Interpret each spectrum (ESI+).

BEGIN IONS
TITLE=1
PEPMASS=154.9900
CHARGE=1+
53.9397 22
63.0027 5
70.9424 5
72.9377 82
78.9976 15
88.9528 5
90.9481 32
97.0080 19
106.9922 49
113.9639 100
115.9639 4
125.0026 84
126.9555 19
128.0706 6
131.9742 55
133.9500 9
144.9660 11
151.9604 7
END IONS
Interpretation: Probably not a sample metabolite as such: iron adduct ion, FeC4H7N2O+. Confidence 0.90. Retention 13.9 min.

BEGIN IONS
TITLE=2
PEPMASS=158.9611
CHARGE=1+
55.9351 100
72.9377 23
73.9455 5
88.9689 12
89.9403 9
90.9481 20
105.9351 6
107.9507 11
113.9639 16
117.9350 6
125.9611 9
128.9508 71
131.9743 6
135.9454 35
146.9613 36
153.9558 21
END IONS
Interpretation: Reads as inorganic or metal-containing ion. Confidence 0.80. Retention 14.1 min.

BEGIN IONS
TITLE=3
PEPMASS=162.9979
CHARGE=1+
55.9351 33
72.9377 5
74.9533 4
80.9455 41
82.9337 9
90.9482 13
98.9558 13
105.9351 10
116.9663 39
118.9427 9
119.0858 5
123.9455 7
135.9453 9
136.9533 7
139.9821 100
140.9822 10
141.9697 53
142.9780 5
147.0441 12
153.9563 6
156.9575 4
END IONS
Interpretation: Reads as inorganic or metal-containing ion. A better scan would help confirm this. Confidence 0.78. Retention 14.1 min.

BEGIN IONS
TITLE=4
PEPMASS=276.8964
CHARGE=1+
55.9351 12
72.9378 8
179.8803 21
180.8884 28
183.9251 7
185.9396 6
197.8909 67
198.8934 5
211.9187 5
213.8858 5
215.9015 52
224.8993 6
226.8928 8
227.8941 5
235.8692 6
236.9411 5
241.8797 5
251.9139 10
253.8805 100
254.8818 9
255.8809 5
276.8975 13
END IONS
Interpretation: Reads as inorganic or metal-containing ion. Confidence 0.80. Retention 14.1 min.

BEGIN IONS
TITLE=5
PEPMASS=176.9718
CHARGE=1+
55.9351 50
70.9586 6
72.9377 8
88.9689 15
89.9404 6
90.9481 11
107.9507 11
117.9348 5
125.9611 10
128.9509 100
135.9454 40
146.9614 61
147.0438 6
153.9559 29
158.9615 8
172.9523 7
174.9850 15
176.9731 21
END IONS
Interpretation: Reads as inorganic or metal-containing ion. Confidence 0.80. Retention 14.1 min.

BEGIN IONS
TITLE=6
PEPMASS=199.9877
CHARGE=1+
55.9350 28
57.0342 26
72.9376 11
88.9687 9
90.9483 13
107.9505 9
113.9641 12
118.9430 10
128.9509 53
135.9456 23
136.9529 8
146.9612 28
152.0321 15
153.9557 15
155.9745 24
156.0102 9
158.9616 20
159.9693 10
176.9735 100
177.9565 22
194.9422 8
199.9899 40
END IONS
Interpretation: Reads as inorganic or metal-containing ion. Confidence 0.65. Retention 14.2 min.

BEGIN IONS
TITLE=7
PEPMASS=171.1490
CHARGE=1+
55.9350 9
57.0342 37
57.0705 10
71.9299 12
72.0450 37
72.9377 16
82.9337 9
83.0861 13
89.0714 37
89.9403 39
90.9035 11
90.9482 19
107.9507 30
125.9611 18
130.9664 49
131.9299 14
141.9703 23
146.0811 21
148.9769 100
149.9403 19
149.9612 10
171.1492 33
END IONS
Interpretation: Ion formula C9H19N2O+; adduct and structure open. A better scan would help confirm this. Some main peaks are unassigned, so the spectrum may be mixed. Retention 14.2 min.

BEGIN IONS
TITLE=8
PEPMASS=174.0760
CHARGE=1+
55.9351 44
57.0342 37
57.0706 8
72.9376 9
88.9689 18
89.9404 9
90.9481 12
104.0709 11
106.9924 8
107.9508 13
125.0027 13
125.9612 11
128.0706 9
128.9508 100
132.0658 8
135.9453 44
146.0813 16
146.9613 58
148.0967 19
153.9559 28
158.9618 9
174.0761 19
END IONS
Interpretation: Ion formula probably C7H12NO4+. Some main peaks are unassigned, so the spectrum may be mixed. Retention 14.2 min.

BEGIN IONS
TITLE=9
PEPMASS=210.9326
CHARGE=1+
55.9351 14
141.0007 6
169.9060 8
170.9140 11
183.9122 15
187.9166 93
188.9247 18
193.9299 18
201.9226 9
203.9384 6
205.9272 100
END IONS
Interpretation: Probably not a sample metabolite as such: iron adduct ion, FeC3H6NO4Cl+. Confidence 0.75. Retention 14.2 min.

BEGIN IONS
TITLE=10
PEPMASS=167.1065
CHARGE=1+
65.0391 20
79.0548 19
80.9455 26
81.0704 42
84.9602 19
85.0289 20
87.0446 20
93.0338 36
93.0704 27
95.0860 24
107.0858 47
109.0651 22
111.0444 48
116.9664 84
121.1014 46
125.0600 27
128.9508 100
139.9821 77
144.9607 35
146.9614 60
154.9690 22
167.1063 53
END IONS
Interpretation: C10H15O2+; most likely C10H14O2 as [M+H]+. No structure assigned. Retention 14.3 min.

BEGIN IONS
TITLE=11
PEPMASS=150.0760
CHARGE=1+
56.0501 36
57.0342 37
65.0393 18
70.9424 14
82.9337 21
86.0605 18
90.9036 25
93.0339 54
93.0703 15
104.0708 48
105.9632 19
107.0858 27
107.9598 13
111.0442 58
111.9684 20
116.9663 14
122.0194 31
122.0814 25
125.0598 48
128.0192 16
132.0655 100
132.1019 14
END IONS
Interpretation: C5H12NO4+; most likely C5H11NO4 as [M+H]+. No structure assigned. Some main peaks are unassigned, so the spectrum may be mixed. Retention 14.3 min.

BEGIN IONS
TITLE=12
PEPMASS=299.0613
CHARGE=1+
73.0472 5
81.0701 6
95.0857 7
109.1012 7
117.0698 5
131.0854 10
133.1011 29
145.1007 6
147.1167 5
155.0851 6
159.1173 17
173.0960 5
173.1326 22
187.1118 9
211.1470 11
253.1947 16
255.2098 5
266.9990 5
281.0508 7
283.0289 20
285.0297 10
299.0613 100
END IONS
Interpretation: Neutral losses: H2O to 281.0508. Fragments with one fitting formula: 95.0857 C7H11+, 81.0701 C6H9+. Formula: undetermined. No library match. Retention 14.4 min.

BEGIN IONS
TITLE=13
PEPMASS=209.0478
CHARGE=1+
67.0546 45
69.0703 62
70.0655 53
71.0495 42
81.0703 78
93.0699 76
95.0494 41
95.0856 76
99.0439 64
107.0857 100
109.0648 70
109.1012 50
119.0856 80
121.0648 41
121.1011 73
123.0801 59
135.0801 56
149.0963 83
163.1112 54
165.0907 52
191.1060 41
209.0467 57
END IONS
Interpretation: Reads as siloxane background ion. A better scan would help confirm this. Confidence 0.93. Retention 14.4 min.

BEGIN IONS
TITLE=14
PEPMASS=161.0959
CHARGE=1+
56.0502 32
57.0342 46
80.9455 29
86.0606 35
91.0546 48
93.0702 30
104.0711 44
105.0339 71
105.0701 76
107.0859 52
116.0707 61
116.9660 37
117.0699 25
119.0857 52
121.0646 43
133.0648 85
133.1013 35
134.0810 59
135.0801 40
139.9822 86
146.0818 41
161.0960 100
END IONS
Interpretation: Ion formula C11H13O+; adduct and structure open. Confidence 0.91. Retention 14.4 min.
Fragment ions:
m/z 57.0342 C3H5O+
m/z 91.0546 C7H7+
m/z 93.0702 C7H9+
m/z 105.0339 C7H5O+
m/z 105.0701 C8H9+
m/z 107.0859 C8H11+
m/z 117.0699 C9H9+
m/z 119.0857 C9H11+
m/z 121.0646 C8H9O+
m/z 133.0648 C9H9O+
m/z 161.0960 C11H13O+ precursor

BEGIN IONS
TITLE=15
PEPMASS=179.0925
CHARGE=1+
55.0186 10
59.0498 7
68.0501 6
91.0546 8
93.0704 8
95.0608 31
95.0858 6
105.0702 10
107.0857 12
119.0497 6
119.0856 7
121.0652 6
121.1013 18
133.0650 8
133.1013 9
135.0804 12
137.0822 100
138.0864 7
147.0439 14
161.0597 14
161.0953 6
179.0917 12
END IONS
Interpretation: C8H11N4O+; most likely C8H10N4O as [M+H]+. No structure assigned. A better scan would help confirm this. Confidence 0.79. Retention 14.4 min.
Fragment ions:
m/z 55.0186 C3H3O+
m/z 59.0498 C3H7O+
m/z 68.0501 C4H6N+
m/z 95.0608 C5H7N2+
m/z 137.0822 C6H9N4+
m/z 147.0439 C7H5N3O+•
m/z 161.0597 C8H7N3O+•
m/z 179.0917 C8H11N4O+ precursor

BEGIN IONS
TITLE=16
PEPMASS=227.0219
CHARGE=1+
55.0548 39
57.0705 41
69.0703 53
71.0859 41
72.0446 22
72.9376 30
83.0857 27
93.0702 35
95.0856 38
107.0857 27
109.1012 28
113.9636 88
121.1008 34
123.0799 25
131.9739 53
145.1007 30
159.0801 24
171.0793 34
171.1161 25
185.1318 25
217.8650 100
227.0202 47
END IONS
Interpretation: Fragments with one fitting formula: 72.0446 C3H6NO+, 71.0859 C5H11+, 69.0703 C5H9+, 57.0705 C4H9+, 55.0548 C4H7+. Formula: undetermined. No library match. Retention 14.4 min.

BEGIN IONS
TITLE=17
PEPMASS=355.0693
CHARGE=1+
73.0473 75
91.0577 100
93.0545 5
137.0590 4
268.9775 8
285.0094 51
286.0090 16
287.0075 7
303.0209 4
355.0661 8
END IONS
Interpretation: Reads as siloxane background ion. Confidence 0.95. Retention 14.4 min.

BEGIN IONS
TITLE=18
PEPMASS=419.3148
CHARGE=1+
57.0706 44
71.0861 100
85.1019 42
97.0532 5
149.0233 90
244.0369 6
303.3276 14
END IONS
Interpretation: C26H43O4+; most likely C26H42O4 as [M+H]+. No structure assigned. Class: Benzene and substituted derivatives. Confidence 0.97. Retention 14.4 min.
Fragment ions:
m/z 57.0706 C4H9+
m/z 71.0861 C5H11+
m/z 85.1019 C6H13+
m/z 149.0233 C8H5O3+
Candidates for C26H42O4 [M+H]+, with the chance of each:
Diisononyl phthalate, CC(C)CCCCCCOC(=O)c1ccccc1C(=O)OCCCCCCC(C)C (0.30)
Bis(3,5,5-trimethylhexyl) phthalate, CC(CCOC(=O)c1ccccc1C(=O)OCCC(C)CC(C)(C)C)CC(C)(C)C (0.05)
bis(2,4-dimethylheptyl) benzene-1,2-dicarboxylate, CCCC(C)CC(C)COC(=O)c1ccccc1C(=O)OCC(C)CC(C)CCC (0.03)
other (0.62)

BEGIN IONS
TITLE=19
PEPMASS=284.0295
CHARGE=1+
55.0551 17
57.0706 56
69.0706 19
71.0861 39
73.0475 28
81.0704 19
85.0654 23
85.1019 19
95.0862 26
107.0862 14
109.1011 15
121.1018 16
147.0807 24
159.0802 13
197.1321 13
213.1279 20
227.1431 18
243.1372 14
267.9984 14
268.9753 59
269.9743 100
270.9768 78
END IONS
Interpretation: Fragments with one fitting formula: 81.0704 C6H9+, 71.0861 C5H11+. Formula: undetermined. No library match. Retention 14.4 min.

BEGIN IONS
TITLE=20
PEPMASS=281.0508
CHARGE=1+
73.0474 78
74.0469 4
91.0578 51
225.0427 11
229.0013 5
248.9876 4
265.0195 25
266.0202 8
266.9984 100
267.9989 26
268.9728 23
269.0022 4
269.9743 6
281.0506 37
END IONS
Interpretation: Reads as siloxane background ion. Confidence 0.95. Retention 14.5 min.

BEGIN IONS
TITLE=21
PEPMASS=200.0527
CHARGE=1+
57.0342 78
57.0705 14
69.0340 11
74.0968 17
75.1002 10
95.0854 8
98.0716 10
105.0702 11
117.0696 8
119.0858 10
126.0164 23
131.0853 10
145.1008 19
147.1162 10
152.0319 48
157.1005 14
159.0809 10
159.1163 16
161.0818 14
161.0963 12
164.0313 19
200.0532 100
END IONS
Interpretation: Neutral losses: 2 H2O to 164.0313. Fragments with one fitting formula: 69.0340 C4H5O+. Formula: undetermined. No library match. Retention 14.5 min.

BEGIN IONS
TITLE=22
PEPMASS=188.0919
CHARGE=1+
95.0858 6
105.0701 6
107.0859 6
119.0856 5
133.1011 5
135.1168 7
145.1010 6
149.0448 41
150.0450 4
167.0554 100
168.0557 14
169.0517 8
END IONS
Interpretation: Reads as siloxane background ion. Confidence 0.95. Retention 14.5 min.

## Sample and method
Source given for the study: environmental samples
Instrument: Q Exactive HF
Preparation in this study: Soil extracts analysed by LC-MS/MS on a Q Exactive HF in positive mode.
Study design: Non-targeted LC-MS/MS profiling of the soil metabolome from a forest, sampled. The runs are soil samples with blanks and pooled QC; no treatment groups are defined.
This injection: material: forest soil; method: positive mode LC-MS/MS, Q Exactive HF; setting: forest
Study: Tuebingen Forest Soil Meta-Metabolome
